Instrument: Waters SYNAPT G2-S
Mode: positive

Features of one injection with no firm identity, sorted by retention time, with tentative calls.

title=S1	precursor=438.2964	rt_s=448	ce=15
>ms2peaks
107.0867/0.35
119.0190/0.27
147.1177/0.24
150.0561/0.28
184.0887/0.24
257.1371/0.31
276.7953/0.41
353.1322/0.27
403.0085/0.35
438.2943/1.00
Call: Ion formula probably C26H41NNaO3+. This ion alone may not settle the call.

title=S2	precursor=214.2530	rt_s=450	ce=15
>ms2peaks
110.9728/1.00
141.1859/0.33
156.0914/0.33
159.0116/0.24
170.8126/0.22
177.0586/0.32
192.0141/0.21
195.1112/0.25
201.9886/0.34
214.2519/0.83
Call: Ion formula probably C14H32N+. Some main peaks are unassigned, so the spectrum may be mixed.

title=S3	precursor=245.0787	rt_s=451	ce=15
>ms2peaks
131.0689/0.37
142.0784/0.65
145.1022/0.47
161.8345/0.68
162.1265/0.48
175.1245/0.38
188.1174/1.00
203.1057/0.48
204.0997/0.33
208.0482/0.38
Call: Ion formula probably C12H14NaO4+. The call may need more than this one scan. Some main peaks are unassigned, so the spectrum may be mixed.

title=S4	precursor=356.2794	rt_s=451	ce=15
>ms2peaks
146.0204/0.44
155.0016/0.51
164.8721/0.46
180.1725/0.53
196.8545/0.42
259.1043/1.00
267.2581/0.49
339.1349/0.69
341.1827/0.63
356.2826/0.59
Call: Ion formula probably C20H38NO4+. This scan alone may not settle the call. Some main peaks are unassigned, so the spectrum may be mixed.

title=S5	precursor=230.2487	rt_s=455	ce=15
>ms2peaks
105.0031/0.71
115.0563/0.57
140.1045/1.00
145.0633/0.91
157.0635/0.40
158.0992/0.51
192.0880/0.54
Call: Ion formula probably C14H32NO+. This scan alone may not settle the call. Some main peaks are unassigned, so the spectrum may be mixed.

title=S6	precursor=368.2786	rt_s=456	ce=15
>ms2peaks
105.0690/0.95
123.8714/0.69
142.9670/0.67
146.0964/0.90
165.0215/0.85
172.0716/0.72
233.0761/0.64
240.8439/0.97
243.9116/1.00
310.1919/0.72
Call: Ion formula probably C21H38NO4+. This scan alone may not settle the call. Some main peaks are unassigned, so the spectrum may be mixed.

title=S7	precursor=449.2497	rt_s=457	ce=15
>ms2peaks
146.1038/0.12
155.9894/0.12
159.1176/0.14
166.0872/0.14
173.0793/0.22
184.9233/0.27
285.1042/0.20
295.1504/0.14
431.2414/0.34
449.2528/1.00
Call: Precursor loses H2O to 431.2414. By mass alone: 159.1176 C12H15+.

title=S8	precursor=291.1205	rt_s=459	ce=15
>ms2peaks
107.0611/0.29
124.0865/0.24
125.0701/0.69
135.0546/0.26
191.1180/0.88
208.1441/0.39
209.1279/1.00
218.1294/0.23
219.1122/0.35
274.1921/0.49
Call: Not annotated.

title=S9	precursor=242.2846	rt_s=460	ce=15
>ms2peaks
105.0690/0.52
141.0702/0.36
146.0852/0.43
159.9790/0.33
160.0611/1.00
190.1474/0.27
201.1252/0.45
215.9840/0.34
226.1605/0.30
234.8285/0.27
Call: Ion formula probably C16H36N+. This scan alone may not settle the call. Some main peaks are unassigned, so the spectrum may be mixed.

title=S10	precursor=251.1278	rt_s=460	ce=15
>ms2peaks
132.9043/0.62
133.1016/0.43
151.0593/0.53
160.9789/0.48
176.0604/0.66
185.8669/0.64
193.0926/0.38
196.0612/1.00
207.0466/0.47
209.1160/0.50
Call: Ion formula probably C14H19O4+. This scan alone may not settle the call. Some main peaks are unassigned, so the spectrum may be mixed.

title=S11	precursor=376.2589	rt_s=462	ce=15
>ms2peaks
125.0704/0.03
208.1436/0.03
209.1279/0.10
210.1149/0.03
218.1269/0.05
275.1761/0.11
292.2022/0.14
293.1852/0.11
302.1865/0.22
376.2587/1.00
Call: [M+H]+ of C21H33N3O3; best candidate, uncertain: CC(C)(C)C(=O)Nc1cc(NC(=O)C(C)(C)C)cc(NC(=O)C(C)(C)C)c1. Confidence 0.68.
Peak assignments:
376.2587: C21H34N3O3+ (precursor)
302.1865: C17H24N3O2+ (loss of C4H10O)
293.1852: C16H25N2O3+ (loss of C5H9N)
292.2022: C16H26N3O2+ (loss of C5H8O)
275.1761: C16H23N2O2+
209.1279: C11H17N2O2+
208.1436: C11H18N3O+
125.0704: C6H9N2O+
Ranked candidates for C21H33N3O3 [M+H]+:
CC(C)(C)C(=O)Nc1cc(NC(=O)C(C)(C)C)cc(NC(=O)C(C)(C)C)c1 68%
none of these 32%

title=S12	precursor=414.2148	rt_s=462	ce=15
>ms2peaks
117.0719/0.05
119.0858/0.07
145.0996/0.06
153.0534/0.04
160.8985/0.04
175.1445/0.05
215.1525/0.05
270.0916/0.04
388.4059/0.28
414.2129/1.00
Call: Composition C21H33KN3O3+; not identified further. This ion alone may not settle the call.

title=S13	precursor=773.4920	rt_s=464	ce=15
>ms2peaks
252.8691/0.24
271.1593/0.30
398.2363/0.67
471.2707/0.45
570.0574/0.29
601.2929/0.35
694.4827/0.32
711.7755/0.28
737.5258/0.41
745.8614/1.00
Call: Ion formula probably C42H66N6NaO6+. This ion alone may not settle the call.

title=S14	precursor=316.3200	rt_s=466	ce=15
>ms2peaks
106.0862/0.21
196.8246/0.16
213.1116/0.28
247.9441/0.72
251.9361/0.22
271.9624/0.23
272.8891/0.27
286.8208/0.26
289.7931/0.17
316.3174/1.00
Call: Ion formula probably C19H42NO2+. This scan alone may not settle the call. Some main peaks are unassigned, so the spectrum may be mixed.

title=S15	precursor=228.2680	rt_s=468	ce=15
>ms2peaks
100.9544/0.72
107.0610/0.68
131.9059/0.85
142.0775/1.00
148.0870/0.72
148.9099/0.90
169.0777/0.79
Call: Ion formula probably C15H34N+. Some main peaks are unassigned, so the spectrum may be mixed. The spectrum may be mixed.

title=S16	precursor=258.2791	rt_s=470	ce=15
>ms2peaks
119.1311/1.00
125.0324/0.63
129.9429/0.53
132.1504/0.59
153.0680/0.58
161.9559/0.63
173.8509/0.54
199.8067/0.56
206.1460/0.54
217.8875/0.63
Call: Ion formula probably C16H36NO+. This scan alone may not settle the call. Some main peaks are unassigned, so the spectrum may be mixed.

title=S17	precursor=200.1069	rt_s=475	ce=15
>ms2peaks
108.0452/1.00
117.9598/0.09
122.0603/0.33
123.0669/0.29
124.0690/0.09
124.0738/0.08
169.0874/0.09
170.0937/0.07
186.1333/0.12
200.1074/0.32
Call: [M+H]+ of C13H13NO; best candidate, uncertain: 4-methoxy-N-phenylaniline, COc1ccc(Nc2ccccc2)cc1. Likely class: Phenol ethers. Confidence 0.65.
Peak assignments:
200.1074: C13H14NO+ (precursor)
122.0603: C7H8NO+ (loss of C6H6)
108.0452: C6H6NO+ (loss of C7H8)
Ranked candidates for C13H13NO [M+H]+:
4-methoxy-N-phenylaniline, COc1ccc(Nc2ccccc2)cc1 65%
none of these 35%

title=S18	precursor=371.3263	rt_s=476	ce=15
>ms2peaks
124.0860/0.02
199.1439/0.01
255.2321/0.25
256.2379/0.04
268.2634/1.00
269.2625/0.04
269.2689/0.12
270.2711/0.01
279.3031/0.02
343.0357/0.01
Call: Ion formula probably C21H43N2O3+. Confidence 0.77.
Peak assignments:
268.2634: C17H34NO+
255.2321: C16H31O2+

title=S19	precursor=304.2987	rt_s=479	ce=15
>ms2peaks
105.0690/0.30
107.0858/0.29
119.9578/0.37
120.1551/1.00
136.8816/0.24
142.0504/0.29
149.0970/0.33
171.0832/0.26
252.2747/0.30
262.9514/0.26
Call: Ion formula probably C21H38N+. This scan alone may not settle the call. Some main peaks are unassigned, so the spectrum may be mixed.

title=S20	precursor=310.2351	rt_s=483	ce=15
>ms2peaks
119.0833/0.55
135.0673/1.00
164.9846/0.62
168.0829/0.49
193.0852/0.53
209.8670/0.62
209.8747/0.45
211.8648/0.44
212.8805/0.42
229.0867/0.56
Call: Ion formula probably C16H33NNaO3+. This ion alone may not settle the call. Some main peaks are unassigned, so the spectrum may be mixed.

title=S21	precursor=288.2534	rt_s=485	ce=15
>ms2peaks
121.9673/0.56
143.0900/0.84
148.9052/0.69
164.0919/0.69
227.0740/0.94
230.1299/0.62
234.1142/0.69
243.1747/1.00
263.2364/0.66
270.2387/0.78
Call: Composition C16H34NO3+; not identified further. This scan alone may not settle the call. Some main peaks are unassigned, so the spectrum may be mixed.

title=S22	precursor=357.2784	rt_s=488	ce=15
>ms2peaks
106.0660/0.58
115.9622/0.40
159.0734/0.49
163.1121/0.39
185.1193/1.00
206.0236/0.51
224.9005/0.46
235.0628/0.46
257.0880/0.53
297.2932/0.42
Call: Ion formula probably C24H37O2+. This scan alone may not settle the call. Some main peaks are unassigned, so the spectrum may be mixed.

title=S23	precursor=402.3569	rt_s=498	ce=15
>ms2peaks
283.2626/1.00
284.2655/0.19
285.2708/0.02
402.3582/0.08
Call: Likely 2-hexadecanoyloxyethyl-bis(2-hydroxyethyl)-methylazanium, CCCCCCCCCCCCCCCC(=O)OCC[N+](C)(CCO)CCO or a close isomer (C23H48NO4, [M]+). Confidence 0.70.
Peak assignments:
402.3582: C23H48NO4+ (precursor)
283.2626: C18H35O2+
Ranked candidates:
2-hexadecanoyloxyethyl-bis(2-hydroxyethyl)-methylazanium, CCCCCCCCCCCCCCCC(=O)OCC[N+](C)(CCO)CCO as [M]+ 70%
2-[2-[2-(methylamino)ethoxy]ethoxy]ethyl hexadecanoate, CCCCCCCCCCCCCCCC(=O)OCCOCCOCCNC as [M+H]+ 3%
none of these 27%

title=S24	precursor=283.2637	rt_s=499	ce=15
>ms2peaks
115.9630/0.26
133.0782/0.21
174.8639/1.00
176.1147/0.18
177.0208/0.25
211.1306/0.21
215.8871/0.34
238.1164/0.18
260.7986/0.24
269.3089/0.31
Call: Composition C18H35O2+; not identified further. May be an in-source fragment. Some main peaks are unassigned, so the spectrum may be mixed.

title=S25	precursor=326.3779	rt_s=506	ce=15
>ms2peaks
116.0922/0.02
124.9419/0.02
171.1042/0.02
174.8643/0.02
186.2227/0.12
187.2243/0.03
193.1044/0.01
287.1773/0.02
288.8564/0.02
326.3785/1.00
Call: [M]+ of C22H48N; a weak lead is Didecyl-dimethylammonium, CCCCCCCCCC[N+](C)(C)CCCCCCCCCC or something close to it.

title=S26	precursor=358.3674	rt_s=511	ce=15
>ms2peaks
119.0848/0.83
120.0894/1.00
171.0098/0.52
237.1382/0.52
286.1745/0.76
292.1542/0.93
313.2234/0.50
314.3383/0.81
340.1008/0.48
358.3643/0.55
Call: Ion formula probably C22H48NO2+. This scan alone may not settle the call. Some main peaks are unassigned, so the spectrum may be mixed.

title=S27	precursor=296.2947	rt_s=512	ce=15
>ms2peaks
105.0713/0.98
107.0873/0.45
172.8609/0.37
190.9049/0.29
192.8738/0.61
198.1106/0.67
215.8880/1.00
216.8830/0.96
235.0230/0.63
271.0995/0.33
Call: Composition C19H38NO+; not identified further. May be an in-source fragment. Some main peaks are unassigned, so the spectrum may be mixed.

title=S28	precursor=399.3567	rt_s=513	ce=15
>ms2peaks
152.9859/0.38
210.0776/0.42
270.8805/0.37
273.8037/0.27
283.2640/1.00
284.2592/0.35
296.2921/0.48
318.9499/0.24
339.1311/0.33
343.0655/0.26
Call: Composition C23H47N2O3+; not identified further. This scan alone may not settle the call.

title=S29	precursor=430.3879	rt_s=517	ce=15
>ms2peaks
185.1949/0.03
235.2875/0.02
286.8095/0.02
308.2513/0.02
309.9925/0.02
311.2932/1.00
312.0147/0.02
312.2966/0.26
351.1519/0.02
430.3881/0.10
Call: Ion formula probably C25H52NO4+. This scan alone may not settle the call. Confidence 0.70.
Peak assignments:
430.3881: C25H52NO4+ (precursor)
311.2932: C20H39O2+

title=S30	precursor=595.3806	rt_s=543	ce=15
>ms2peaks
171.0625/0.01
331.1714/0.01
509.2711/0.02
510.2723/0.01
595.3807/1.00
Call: Ion formula probably C31H56NaO9+. This ion alone may not settle the call. Confidence 0.72.
Peak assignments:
595.3807: C31H56NaO9+ (precursor)
509.2711: C25H42NaO9+ (loss of C6H14)
331.1714: C14H28NaO7+
171.0625: C6H12NaO4+
